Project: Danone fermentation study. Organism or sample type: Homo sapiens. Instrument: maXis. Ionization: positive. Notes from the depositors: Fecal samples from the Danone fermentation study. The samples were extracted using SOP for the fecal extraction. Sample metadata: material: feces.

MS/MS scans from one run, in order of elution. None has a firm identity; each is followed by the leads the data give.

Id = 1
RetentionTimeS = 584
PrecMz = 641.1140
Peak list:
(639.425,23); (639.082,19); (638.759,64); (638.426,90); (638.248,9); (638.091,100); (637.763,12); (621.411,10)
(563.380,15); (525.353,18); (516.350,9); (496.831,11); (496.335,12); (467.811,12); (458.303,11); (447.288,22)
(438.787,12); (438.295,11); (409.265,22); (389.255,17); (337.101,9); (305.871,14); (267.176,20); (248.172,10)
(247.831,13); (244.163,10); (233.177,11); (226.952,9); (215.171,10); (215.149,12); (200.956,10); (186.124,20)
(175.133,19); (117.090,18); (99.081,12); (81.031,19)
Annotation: Ion formula probably C30H25O16+. This scan alone may not settle the call. Much of the strong signal is not assigned to this ion.

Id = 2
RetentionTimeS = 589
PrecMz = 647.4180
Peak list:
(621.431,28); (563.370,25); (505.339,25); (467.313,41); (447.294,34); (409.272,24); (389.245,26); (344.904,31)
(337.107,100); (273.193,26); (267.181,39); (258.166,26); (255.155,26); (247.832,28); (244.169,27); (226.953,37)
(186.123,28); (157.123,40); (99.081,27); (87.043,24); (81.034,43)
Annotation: By mass alone: 157.123 C9H17O2+, 99.081 C6H11O+, 81.034 C5H5O+.

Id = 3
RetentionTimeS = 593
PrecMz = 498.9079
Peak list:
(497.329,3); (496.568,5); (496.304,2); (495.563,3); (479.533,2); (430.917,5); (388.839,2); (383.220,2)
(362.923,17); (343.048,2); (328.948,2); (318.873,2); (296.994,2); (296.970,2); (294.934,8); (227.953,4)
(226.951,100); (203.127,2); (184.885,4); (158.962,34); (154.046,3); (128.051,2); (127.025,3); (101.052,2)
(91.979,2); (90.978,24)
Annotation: Likely inorganic or metal-containing ion. (p = 0.80)
